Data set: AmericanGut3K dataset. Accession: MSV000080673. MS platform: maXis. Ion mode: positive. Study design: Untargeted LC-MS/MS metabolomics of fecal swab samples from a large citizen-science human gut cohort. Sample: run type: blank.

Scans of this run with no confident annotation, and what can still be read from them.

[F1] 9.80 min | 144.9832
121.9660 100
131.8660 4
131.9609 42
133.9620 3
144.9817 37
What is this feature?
Likely inorganic or metal-containing ion.

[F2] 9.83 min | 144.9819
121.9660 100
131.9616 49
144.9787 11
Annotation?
Likely inorganic or metal-containing ion.

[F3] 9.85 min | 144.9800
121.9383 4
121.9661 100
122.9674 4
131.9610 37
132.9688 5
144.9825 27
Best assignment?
Likely inorganic or metal-containing ion.

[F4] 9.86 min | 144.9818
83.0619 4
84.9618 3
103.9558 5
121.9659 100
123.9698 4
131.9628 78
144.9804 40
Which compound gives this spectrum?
Likely inorganic or metal-containing ion.

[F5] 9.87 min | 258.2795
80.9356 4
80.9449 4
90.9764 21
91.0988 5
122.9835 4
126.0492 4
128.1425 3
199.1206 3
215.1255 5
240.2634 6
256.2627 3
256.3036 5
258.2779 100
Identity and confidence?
Ion formula probably C16H36NO+. A better scan would help confirm this.

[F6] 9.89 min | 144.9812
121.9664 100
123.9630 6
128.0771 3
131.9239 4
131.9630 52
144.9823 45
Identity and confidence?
Likely inorganic or metal-containing ion.

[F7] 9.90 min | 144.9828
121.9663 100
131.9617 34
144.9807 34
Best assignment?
Likely inorganic or metal-containing ion.

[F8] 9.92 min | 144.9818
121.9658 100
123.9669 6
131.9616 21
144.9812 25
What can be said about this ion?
Likely inorganic or metal-containing ion.

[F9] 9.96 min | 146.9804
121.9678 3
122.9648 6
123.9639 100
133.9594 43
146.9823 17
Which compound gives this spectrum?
Likely inorganic or metal-containing ion.

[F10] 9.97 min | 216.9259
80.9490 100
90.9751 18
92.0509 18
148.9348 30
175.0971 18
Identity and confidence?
Likely inorganic or metal-containing ion. A better scan would help confirm this.

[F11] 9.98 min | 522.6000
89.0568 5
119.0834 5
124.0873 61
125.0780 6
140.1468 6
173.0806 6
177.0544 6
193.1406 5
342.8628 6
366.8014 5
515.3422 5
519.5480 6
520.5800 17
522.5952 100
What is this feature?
Ion formula probably C36H76N+. A better scan would help confirm this.

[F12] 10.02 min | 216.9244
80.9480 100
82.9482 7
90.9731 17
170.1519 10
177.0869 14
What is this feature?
Likely inorganic or metal-containing ion.

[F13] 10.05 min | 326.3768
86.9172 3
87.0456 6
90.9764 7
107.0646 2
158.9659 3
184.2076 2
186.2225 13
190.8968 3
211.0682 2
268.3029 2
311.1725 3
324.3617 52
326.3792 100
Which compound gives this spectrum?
Ion formula probably C22H48N+.

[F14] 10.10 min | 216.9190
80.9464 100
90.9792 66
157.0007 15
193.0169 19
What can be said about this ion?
Likely inorganic or metal-containing ion. A better scan would help confirm this.

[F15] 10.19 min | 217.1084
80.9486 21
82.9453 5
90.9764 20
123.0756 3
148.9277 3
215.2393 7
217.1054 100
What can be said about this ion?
Likely inorganic or metal-containing ion. A better scan would help confirm this.

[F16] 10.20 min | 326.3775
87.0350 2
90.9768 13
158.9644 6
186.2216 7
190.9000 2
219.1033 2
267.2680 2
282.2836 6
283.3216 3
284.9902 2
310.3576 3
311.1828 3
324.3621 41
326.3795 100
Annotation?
Ion formula C22H48N+; adduct and structure open.

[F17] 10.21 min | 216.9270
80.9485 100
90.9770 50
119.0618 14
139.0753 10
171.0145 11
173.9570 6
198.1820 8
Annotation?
Likely inorganic or metal-containing ion. A better scan would help confirm this.

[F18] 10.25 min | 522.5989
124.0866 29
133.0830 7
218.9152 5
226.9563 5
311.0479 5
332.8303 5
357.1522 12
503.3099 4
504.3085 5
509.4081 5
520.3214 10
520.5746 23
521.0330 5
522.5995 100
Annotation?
Ion formula probably C36H76N+. A better scan would help confirm this.

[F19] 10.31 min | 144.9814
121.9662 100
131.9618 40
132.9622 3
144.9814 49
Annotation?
Likely inorganic or metal-containing ion.

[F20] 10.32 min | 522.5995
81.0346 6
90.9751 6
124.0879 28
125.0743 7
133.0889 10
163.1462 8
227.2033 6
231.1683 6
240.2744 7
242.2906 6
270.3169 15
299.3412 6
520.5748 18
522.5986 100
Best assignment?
Ion formula probably C36H76N+. A better scan would help confirm this.

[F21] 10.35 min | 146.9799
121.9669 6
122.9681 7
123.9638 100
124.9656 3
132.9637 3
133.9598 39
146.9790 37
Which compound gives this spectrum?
Likely inorganic or metal-containing ion.

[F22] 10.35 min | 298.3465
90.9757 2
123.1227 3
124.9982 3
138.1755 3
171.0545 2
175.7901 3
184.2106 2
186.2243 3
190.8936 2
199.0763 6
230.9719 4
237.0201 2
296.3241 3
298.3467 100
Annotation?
Ion formula probably C20H44N+. A better scan would help confirm this.

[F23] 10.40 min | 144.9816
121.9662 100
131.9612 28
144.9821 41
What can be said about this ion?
Likely inorganic or metal-containing ion.

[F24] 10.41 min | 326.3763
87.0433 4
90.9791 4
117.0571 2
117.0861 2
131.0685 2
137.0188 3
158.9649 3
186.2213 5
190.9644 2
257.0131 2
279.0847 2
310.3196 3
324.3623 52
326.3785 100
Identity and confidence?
Ion formula probably C22H48N+. A better scan would help confirm this.

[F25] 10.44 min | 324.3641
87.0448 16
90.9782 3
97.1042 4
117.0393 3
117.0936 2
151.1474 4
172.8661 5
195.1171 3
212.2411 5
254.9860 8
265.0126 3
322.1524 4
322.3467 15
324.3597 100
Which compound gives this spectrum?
Ion formula probably C22H46N+. A better scan would help confirm this.

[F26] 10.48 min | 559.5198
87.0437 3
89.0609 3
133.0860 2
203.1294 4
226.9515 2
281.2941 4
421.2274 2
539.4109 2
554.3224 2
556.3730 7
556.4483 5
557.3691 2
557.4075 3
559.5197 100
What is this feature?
Ion formula probably C34H68N2NaO2+. Another ion of the same compound would help confirm this.

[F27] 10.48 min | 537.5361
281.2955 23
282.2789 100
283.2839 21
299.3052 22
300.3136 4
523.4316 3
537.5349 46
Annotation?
Ion C34H69N2O2+, likely [M+H]+ of C34H68N2O2; structure open. A better scan would help confirm this.
Possible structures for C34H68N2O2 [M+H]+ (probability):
N-[2-(hexadecanoylamino)ethyl]hexadecanamide, CCCCCCCCCCCCCCCC(=O)NCCNC(=O)CCCCCCCCCCCCCCC (45%)
other (55%)
Fragment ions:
281.2955 C18H37N2+
282.2789 C18H36NO+
299.3052 C18H39N2O+
537.5349 C34H69N2O2+ precursor

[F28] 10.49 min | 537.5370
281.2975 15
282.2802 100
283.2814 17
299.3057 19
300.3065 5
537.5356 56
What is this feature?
Ion C34H69N2O2+, likely [M+H]+ of C34H68N2O2; structure open. A better scan would help confirm this.
Possible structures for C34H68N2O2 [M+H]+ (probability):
N-[2-(hexadecanoylamino)ethyl]hexadecanamide, CCCCCCCCCCCCCCCC(=O)NCCNC(=O)CCCCCCCCCCCCCCC (45%)
other (55%)
Fragment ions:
282.2802 C18H36NO+
299.3057 C18H39N2O+
537.5356 C34H69N2O2+ precursor

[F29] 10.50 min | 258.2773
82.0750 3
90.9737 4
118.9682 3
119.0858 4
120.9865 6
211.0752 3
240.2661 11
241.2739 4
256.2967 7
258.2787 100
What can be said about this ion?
Precursor loses H2O to 240.2661. No formula scored well. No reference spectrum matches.

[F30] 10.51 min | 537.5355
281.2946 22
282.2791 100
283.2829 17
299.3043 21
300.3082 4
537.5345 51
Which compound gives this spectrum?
[M+H]+ of C34H68N2O2; a weak lead is N-[2-(hexadecanoylamino)ethyl]hexadecanamide, CCCCCCCCCCCCCCCC(=O)NCCNC(=O)CCCCCCCCCCCCCCC or something close to it.
Possible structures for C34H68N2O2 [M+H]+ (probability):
N-[2-(hexadecanoylamino)ethyl]hexadecanamide, CCCCCCCCCCCCCCCC(=O)NCCNC(=O)CCCCCCCCCCCCCCC (68%)
other (32%)
Fragment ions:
281.2946 C18H37N2+
282.2791 C18H36NO+
299.3043 C18H39N2O+
537.5345 C34H69N2O2+ precursor
